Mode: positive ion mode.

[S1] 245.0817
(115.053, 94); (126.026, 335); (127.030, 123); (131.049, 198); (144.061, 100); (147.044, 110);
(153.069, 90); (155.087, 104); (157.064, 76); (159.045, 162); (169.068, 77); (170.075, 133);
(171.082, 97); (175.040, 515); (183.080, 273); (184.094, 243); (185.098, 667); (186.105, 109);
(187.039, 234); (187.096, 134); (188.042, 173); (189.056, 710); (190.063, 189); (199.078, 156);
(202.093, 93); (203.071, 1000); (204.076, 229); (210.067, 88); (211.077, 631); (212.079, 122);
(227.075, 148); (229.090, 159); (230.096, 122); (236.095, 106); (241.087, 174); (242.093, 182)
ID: Tentative composition C14H13O4+. A better scan would help confirm this. tR 2.1 min.

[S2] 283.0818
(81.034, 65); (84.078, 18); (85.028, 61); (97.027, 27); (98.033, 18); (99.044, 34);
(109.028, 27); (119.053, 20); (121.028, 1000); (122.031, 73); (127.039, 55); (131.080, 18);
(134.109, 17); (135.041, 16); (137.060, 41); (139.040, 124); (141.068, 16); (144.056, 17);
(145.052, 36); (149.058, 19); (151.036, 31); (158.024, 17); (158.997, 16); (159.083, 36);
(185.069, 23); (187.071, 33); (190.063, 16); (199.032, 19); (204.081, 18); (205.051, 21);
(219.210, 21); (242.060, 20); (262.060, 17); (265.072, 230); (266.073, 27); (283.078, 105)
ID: Tentative composition C13H15O7+. A better scan would help confirm this. tR 2.2 min.
Peak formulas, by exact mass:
  81.034 C5H5O+
  85.028 C4H5O2+ loss of C9H10O5
  121.028 C7H5O2+ loss of C6H10O5
  127.039 C6H7O3+ loss of C7H8O4
  137.060 C8H9O2+ loss of C5H6O5

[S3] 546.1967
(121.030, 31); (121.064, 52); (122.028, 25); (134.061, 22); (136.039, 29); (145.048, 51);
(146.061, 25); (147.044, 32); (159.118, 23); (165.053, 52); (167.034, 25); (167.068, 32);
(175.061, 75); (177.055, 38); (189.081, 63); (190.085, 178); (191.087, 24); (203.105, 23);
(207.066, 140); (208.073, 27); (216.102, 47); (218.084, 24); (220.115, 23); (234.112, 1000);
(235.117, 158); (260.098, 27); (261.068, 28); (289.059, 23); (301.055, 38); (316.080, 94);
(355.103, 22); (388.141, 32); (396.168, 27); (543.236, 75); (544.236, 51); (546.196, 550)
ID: Tentative composition C27H32NO11+. tR 2.2 min.
Peak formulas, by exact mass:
  121.064 C8H9O+
  175.061 C7H11O5+
  207.066 C11H11O4+
  216.102 C13H14NO2+
  234.112 C13H16NO3+
  316.080 C16H14NO6+
  546.196 precursor

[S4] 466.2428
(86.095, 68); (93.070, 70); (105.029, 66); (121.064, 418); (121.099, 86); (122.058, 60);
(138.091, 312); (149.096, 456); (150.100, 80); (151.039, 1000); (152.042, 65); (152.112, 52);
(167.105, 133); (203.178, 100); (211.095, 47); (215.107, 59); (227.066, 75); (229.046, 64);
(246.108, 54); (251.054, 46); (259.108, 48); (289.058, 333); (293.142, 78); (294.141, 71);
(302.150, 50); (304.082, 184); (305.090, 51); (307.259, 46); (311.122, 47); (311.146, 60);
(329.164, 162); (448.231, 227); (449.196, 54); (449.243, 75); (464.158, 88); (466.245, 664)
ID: Likely formula C24H35NO8 ([M+H]+, ion C24H36NO8+). A better scan would help confirm this. tR 2.2 min.
Peak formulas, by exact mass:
  93.070 C7H9+
  121.064 C8H9O+
  138.091 C8H12NO+
  149.096 C10H13O+
  151.039 C8H7O3+
  215.107 C14H15O2+
  251.054 C12H11O6+
  329.164 C19H23NO4+•
  466.245 precursor

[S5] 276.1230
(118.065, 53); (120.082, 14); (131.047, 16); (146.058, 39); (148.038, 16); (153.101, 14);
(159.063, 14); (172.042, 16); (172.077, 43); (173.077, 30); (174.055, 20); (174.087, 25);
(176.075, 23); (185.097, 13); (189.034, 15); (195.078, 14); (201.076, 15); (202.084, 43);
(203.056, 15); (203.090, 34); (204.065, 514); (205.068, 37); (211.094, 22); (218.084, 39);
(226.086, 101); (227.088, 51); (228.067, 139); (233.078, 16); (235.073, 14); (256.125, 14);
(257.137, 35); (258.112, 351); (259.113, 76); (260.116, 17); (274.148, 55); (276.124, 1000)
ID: Likely formula C15H17NO4 ([M+H]+, ion C15H18NO4+). Class: Quinolines and derivatives. tR 2.4 min.
Candidates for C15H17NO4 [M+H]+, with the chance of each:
  0.07 COc1c2c(nc3c(O)cccc13)OC(C(C)(C)O)C2 (in silico)
  0.04 COc1c2c(nc3ccc(O)cc13)OC(C(C)(C)O)C2 (in silico)
  0.03 COc1c2c(nc3ccc(O)cc13)OC(C)(C)C(O)C2
  0.86 none of these
Peak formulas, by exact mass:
  118.065 C8H8N+ loss of C7H10O4
  172.077 C11H10NO+ loss of C4H8O3
  204.065 C11H10NO3+ loss of C4H8O
  226.086 C14H12NO2+ loss of CH6O2
  228.067 C13H10NO3+ loss of C2H8O
  258.112 C15H16NO3+ loss of H2O
  276.124 precursor

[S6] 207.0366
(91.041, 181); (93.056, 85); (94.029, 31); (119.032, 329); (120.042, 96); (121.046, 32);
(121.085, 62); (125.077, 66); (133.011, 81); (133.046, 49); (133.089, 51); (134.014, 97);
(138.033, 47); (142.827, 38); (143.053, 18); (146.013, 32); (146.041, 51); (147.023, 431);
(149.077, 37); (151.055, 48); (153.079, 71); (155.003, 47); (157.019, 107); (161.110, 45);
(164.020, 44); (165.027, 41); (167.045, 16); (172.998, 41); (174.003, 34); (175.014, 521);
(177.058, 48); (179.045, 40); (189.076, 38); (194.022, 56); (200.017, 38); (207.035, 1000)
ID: Fragments with one fitting formula: 94.029 C5H4NO+. tR 2.7 min.

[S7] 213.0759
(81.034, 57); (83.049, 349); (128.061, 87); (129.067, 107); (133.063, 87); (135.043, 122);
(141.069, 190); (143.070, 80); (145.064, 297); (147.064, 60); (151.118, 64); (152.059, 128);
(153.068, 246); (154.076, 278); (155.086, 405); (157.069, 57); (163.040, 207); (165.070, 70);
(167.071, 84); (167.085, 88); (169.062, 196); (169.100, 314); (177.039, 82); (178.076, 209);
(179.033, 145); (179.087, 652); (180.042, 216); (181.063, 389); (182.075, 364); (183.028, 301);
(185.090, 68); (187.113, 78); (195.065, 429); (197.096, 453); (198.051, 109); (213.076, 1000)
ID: Tentative composition C10H13O5+. A better scan would help confirm this. Some main peaks are unassigned, so the spectrum may be mixed. tR 2.7 min.

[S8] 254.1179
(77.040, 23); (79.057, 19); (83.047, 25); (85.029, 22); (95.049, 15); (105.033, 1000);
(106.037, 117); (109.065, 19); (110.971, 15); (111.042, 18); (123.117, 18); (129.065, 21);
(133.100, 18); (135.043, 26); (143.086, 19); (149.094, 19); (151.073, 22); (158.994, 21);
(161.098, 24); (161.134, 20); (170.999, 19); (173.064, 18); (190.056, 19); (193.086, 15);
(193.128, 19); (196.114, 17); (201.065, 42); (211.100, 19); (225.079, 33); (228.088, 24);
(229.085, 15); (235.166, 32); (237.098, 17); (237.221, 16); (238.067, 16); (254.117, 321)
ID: Tentative composition C16H16NO2+. A better scan would help confirm this. tR 2.7 min.
Peak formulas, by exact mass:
  105.033 C7H5O+ loss of C9H11NO
  254.117 precursor

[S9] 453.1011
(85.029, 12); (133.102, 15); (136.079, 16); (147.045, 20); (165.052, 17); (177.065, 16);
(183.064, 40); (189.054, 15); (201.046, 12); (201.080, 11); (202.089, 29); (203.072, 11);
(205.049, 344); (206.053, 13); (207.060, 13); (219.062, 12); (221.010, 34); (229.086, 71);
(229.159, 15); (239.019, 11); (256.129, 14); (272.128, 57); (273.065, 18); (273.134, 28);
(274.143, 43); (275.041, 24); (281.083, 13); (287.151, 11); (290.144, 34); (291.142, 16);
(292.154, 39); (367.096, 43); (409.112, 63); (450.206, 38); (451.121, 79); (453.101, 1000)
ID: Likely formula C18H22O12 ([M+Na]+, ion C18H22NaO12+). This ion alone may not settle the call. tR 2.8 min.
Peak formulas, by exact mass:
  133.102 C10H13+
  165.052 C7H10NaO3+
  183.064 C9H11O4+
  189.054 C11H9O3+
  205.049 C11H9O4+
  229.086 C14H13O3+
  275.041 C10H11O9+ loss of C8H11NaO3
  409.112 C17H22NaO10+ loss of CO2
  453.101 precursor

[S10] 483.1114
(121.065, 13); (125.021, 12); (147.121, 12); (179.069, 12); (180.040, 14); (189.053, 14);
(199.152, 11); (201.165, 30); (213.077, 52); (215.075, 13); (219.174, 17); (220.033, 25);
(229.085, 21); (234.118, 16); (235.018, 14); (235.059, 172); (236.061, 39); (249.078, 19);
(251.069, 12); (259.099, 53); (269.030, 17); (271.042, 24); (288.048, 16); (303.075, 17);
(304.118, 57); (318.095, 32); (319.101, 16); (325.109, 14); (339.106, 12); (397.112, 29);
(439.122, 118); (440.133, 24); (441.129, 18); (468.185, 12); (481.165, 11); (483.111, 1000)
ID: Tentative composition C19H24NaO13+. This ion alone may not settle the call. tR 2.9 min.
Peak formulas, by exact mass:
  121.065 C8H9O+
  125.021 C4H6NaO3+
  189.053 C9H10NaO3+
  213.077 C10H13O5+
  215.075 C6H15O8+
  229.085 C12H14NaO3+
  235.059 C10H12NaO5+
  251.069 C16H11O3+
  269.030 C11H9O8+
  271.042 C9H12NaO8+
  318.095 C13H18O9+•
  439.122 C18H24NaO11+ loss of CO2
  483.111 precursor

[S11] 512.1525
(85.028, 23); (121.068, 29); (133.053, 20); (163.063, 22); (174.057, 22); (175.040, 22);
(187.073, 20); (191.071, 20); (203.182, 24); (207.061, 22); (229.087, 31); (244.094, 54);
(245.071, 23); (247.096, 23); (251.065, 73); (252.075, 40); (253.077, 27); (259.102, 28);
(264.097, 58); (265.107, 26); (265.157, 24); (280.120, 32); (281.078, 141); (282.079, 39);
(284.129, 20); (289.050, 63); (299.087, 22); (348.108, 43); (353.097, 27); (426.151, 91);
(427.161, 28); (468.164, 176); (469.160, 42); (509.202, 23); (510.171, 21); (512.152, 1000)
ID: Likely formula C24H27NO10 ([M+Na]+, ion C24H27NNaO10+). A better scan would help confirm this. tR 3.1 min.
Peak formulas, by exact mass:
  85.028 C4H5O2+
  133.053 C8H7NO+•
  163.063 C9H9NO2+•
  175.040 C10H7O3+
  187.073 C10H12NaO2+
  191.071 C11H11O3+
  229.087 C14H13O3+
  244.094 C12H15NNaO3+
  247.096 C14H15O4+
  252.075 C14H13NaO3+•
  259.102 C8H19O9+
  264.097 C12H17NaO5+•
  265.107 C14H17O5+
  265.157 C17H22NaO+
  281.078 C15H14NaO4+
  284.129 C17H18NO3+
  348.108 C17H18NO7+ loss of C7H9NaO3
  426.151 C21H25NNaO7+ loss of C3H2O3
  468.164 C23H27NNaO8+ loss of CO2
  512.152 precursor

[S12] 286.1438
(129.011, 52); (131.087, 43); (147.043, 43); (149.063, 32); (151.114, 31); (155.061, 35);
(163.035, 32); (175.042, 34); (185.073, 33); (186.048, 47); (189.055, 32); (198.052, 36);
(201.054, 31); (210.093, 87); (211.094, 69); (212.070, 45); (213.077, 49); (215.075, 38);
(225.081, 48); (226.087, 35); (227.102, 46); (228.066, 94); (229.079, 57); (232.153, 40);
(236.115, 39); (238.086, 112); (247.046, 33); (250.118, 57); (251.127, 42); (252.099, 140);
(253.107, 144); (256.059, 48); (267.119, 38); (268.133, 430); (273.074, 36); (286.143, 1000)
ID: Likely formula C17H19NO3 ([M+H]+, ion C17H20NO3+). tR 3.3 min.

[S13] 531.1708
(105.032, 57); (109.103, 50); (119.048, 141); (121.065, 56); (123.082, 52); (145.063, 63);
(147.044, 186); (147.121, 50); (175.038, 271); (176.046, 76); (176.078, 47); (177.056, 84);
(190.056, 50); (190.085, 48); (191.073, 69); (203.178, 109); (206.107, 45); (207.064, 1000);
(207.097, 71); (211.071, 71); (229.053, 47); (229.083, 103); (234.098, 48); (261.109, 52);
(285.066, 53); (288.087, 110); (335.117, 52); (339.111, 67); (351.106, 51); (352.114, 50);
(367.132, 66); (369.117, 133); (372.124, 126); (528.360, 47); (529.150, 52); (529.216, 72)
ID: Likely formula C23H30O14 ([M+H]+, ion C23H31O14+). Class: Cinnamic acids and derivatives. tR 3.3 min.
Peak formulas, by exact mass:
  119.048 C8H7O+
  121.065 C8H9O+
  147.044 C9H7O2+
  175.038 C10H7O3+
  177.056 C10H9O3+
  207.064 C11H11O4+
  335.117 C10H23O12+ loss of C13H8O2
  351.106 C17H19O8+ loss of C6H12O6
  369.117 C17H21O9+ loss of C6H10O5

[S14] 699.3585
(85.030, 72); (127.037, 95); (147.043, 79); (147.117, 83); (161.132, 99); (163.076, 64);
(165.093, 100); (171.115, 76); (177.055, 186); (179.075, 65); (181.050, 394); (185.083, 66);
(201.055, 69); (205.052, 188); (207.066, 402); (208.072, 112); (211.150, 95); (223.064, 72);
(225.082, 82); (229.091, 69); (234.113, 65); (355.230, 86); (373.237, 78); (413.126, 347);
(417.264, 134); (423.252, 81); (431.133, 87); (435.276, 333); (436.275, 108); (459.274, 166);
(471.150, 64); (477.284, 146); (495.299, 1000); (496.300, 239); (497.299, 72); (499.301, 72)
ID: Tentative composition C35H55O14+. A better scan would help confirm this. tR 3.4 min.

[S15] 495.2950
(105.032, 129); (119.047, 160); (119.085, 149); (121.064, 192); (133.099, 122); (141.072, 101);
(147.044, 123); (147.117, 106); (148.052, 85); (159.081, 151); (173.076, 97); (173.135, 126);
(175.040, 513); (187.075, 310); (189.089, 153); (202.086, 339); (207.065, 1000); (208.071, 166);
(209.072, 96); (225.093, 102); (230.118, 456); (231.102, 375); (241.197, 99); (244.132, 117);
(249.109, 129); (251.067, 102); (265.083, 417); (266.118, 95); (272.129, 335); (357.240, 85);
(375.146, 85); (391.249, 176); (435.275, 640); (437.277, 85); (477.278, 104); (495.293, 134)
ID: Tentative composition C27H43O8+. tR 3.4 min.
Peak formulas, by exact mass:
  119.085 C9H11+
  121.064 C8H9O+
  147.044 C9H7O2+
  147.117 C11H15+
  159.081 C11H11O+
  175.040 C10H7O3+
  187.075 C12H11O2+
  207.065 C11H11O4+
  231.102 C14H15O3+
  391.249 C23H35O5+ loss of C4H8O3
  435.275 C25H39O6+ loss of C2H4O2
  495.293 precursor

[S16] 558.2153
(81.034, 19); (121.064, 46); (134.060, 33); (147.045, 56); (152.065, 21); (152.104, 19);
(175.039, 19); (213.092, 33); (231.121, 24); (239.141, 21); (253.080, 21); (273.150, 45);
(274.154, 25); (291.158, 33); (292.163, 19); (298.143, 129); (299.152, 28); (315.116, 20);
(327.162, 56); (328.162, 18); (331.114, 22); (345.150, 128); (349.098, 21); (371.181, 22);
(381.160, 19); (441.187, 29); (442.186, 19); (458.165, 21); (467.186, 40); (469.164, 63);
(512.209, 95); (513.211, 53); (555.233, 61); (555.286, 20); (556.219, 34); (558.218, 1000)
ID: Mass differences fit CH2O2 to 512.209. Fragments with one fitting formula: 81.034 C5H5O+. tR 3.4 min.

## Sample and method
Organism or sample type: Citrus sinensis
Instrument: maXis 4G
Study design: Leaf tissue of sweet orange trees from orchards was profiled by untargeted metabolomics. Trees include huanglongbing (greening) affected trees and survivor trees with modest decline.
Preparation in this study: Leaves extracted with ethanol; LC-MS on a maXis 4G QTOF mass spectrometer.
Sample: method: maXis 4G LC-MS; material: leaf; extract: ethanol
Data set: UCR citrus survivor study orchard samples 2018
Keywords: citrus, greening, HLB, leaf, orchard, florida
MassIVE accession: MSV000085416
